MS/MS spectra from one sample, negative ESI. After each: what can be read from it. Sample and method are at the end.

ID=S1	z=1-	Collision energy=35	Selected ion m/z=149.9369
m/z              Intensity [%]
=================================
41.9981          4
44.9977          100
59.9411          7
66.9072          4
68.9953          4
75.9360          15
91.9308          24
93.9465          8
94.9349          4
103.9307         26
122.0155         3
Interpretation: Reads as inorganic or metal-containing ion. Estimated probability 0.80. RT 10.6 min.

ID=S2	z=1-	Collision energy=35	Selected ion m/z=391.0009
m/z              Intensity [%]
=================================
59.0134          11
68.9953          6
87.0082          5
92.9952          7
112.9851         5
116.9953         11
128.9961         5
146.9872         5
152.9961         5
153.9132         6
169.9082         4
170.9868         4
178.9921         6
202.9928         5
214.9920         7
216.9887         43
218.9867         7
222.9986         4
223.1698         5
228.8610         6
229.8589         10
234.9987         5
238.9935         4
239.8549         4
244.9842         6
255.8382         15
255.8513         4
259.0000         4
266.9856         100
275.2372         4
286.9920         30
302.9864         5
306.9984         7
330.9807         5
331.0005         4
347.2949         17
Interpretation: No confident formula. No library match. RT 10.8 min.

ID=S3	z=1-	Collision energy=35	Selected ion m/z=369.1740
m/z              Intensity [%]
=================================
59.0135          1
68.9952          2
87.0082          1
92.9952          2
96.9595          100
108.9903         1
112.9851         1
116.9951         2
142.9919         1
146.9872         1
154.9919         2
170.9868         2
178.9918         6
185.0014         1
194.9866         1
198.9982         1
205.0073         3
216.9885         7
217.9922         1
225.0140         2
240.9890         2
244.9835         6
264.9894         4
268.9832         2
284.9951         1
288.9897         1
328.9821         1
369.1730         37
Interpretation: [M-H]- of C19H30O5S; a weak lead is epiandrosterone sulfate, CC12CCC3C(CCC4CC(OS(=O)(=O)O)CCC43C)C1CCC2=O or something close to it. Estimated probability 0.59. The spectrum may be mixed. RT 10.9 min.
Possible structures for C19H30O5S [M-H]- (probability): epiandrosterone sulfate, CC12CCC3C(CCC4CC(OS(=O)(=O)O)CCC43C)C1CCC2=O, p=0.50 | 4-androsten-3beta,17beta-diol 17-sulfate, CC12CCC(O)C=C1CCC1C2CCC2(C)C(OS(=O)(=O)O)CCC12, p=0.07 | CC12CCCCC1=CCC1C2CCC2(C(O)OS(=O)(=O)O)CCCC12, p=0.05 | other, p=0.38
Assigned peaks: m/z 96.9595 HO4S- | m/z 369.1730 precursor

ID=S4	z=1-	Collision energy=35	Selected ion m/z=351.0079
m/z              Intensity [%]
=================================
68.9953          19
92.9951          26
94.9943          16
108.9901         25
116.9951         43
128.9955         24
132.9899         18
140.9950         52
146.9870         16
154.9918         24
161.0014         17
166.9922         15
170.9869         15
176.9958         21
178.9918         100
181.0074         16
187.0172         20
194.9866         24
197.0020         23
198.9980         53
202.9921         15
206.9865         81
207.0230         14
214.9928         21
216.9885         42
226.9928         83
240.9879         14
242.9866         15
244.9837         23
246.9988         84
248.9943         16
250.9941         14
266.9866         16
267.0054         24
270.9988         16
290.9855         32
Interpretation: Neutral losses: C2H4O2 to 290.9855. No confident formula. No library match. RT 10.9 min.

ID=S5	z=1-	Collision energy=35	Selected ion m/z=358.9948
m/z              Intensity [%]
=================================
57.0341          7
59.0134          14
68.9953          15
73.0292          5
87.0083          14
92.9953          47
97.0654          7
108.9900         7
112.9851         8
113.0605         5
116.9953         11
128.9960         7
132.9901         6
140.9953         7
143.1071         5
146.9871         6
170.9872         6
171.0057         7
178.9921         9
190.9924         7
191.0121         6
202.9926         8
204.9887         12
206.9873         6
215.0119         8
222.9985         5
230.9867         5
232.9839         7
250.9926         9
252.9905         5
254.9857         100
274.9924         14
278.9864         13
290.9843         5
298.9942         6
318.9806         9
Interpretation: Reads as metal adduct ion. Estimated probability 0.78. RT 11.0 min.

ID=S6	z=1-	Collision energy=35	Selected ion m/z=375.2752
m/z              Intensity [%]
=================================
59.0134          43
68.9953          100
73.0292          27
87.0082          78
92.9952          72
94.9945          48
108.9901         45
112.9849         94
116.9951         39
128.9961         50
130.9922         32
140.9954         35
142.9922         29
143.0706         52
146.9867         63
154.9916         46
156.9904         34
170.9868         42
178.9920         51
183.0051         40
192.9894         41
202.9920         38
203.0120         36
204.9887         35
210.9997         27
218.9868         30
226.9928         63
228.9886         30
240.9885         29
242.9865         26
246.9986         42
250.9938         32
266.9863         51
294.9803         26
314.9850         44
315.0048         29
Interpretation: C20H39O6-; most likely C19H38O4 as [M+HCOO]-. No structure assigned. Much of the strong signal is not assigned to this ion. The spectrum may be mixed. RT 11.1 min.

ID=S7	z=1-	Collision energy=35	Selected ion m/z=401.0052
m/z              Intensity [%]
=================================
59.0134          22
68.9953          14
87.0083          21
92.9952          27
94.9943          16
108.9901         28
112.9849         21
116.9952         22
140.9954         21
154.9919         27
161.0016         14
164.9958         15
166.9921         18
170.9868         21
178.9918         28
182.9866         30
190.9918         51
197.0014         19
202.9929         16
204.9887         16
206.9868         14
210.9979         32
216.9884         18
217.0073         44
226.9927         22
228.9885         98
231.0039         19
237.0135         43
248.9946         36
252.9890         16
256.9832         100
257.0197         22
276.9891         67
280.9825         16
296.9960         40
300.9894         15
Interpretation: No confident formula. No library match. The spectrum may be mixed. RT 11.2 min.

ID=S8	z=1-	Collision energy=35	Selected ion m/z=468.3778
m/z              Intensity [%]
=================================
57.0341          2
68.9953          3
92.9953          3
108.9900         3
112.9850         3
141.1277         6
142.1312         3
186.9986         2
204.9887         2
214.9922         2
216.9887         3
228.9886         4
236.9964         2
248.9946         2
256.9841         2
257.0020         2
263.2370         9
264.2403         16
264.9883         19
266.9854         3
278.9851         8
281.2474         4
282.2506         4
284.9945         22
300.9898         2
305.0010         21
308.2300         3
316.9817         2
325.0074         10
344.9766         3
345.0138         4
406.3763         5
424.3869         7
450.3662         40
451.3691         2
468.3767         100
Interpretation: The ion is C28H51O5-. What was isolated is the M+1 isotope of that ion. RT 11.3 min.

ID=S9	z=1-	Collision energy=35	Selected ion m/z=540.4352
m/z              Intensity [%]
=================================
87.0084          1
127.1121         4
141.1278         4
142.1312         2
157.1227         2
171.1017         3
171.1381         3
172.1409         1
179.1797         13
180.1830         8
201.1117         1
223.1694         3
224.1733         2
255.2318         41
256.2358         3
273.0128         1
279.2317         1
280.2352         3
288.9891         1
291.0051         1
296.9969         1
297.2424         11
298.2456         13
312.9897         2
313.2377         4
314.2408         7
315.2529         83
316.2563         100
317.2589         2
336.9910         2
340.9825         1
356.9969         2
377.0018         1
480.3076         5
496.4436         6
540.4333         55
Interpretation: C32H59O6-; most likely C32H60O6 as [M-H]-. No structure assigned. What was isolated is the M+1 isotope of that ion. Estimated probability 0.87. RT 11.4 min.

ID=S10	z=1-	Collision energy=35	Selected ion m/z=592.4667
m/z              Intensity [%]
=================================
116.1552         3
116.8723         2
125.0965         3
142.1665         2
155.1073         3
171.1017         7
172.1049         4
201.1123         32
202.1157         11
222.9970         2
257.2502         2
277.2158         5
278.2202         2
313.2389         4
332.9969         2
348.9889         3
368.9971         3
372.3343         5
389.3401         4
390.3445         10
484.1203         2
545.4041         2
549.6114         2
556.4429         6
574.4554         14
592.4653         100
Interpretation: The ion is C36H63O6-. Likely class: Fatty Acyls. What was isolated is the M+1 isotope of that ion. Estimated probability 0.95. RT 11.4 min.

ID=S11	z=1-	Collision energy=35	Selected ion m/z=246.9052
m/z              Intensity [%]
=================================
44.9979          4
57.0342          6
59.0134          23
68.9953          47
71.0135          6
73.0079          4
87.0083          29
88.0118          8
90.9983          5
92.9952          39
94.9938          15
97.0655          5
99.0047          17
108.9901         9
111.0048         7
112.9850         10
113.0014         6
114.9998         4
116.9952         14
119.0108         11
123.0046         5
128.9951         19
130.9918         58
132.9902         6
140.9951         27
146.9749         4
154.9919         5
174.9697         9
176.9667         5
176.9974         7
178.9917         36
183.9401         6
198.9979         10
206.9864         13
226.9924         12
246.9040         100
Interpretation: No confident formula. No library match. RT 11.4 min.

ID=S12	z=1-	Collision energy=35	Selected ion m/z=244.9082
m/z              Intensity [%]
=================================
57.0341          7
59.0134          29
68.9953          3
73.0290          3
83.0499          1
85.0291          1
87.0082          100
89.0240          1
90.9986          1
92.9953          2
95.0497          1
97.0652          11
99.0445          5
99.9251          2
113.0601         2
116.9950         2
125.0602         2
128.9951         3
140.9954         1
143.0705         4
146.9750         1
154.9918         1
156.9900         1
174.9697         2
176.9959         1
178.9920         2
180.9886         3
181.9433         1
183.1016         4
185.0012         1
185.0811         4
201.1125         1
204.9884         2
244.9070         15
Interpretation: No confident formula. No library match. The spectrum may be mixed. RT 11.4 min.

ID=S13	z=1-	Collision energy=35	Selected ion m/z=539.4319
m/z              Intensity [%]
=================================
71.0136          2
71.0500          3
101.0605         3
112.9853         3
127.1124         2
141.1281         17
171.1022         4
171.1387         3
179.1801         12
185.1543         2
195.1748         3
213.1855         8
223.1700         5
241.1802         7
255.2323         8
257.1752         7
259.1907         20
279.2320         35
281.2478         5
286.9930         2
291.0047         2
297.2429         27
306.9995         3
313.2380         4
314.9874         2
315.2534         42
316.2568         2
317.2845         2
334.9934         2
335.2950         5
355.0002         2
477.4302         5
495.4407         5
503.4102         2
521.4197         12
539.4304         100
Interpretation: C32H59O6-; most likely C32H60O6 as [M-H]-. No structure assigned. Estimated probability 0.99. RT 11.5 min.
Assigned peaks: m/z 71.0136 C3H3O2- | m/z 71.0500 C4H7O- | m/z 101.0605 C5H9O2- | m/z 127.1124 C8H15O- | m/z 141.1281 C9H17O- | m/z 171.1022 C9H15O3- | m/z 171.1387 C10H19O2- | m/z 179.1801 C13H23- | m/z 185.1543 C11H21O2- | m/z 195.1748 C13H23O- | m/z 213.1855 C13H25O2- | m/z 223.1700 C14H23O2- | m/z 241.1802 C14H25O3- | m/z 255.2323 C16H31O2- | m/z 257.1752 C14H25O4- | m/z 259.1907 C14H27O4- | m/z 279.2320 C18H31O2- | m/z 281.2478 C18H33O2- | m/z 521.4197 C32H57O5- | m/z 539.4304 precursor

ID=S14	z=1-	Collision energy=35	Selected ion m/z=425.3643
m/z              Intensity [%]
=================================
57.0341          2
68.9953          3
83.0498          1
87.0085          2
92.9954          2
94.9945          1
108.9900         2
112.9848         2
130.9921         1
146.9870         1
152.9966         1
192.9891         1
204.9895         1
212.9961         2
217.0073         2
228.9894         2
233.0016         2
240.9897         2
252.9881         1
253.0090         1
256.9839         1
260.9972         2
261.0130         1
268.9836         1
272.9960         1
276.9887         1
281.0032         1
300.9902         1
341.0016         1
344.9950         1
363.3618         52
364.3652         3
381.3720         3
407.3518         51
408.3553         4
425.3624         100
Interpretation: C26H49O4-; most likely C26H50O4 as [M-H]-. No structure assigned. Likely class: Fatty Acyls. Estimated probability 0.99. RT 11.6 min.
Possible structures for C26H50O4 [M-H]- (probability): Hexacosanedioate, O=C(O)CCCCCCCCCCCCCCCCCCCCCCCCC(=O)O, p=0.16 | other, p=0.84
Assigned peaks: m/z 57.0341 C3H5O- | m/z 363.3618 C25H47O- | m/z 381.3720 C25H49O2- | m/z 407.3518 C26H47O3- | m/z 425.3624 precursor

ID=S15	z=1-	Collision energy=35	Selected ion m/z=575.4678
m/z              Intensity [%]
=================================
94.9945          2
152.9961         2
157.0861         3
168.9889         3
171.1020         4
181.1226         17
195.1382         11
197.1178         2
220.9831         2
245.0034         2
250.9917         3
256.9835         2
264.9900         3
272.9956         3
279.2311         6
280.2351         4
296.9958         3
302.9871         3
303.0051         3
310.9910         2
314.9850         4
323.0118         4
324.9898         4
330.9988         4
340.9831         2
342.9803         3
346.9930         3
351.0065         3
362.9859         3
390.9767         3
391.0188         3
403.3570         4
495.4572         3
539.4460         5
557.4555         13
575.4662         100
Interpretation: Ion formula probably C36H63O5-. RT 11.6 min.

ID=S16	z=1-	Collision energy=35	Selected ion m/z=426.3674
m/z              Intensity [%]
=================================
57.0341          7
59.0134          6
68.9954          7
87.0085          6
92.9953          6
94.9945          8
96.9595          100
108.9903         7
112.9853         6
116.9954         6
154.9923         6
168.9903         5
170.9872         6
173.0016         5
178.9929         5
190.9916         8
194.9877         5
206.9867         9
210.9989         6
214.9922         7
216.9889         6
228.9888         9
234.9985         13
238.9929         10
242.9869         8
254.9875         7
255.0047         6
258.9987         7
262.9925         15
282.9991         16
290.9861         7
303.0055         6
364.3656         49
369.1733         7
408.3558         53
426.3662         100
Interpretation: The ion is C26H49O4-. What was isolated is the M+1 isotope of that ion. RT 11.7 min.

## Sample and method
Organism or sample type: Homo sapiens
Instrument: Thermo Orbitrap Fusion Lumos Tribrid
Study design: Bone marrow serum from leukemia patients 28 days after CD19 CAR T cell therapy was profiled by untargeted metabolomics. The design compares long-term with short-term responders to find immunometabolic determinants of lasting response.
Material: bone marrow serum
Method: reversed-phase negative
Clinical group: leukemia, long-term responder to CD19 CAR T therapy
Treatment: CD19 CAR T cell therapy
Time: day 28 after CAR T infusion
Project: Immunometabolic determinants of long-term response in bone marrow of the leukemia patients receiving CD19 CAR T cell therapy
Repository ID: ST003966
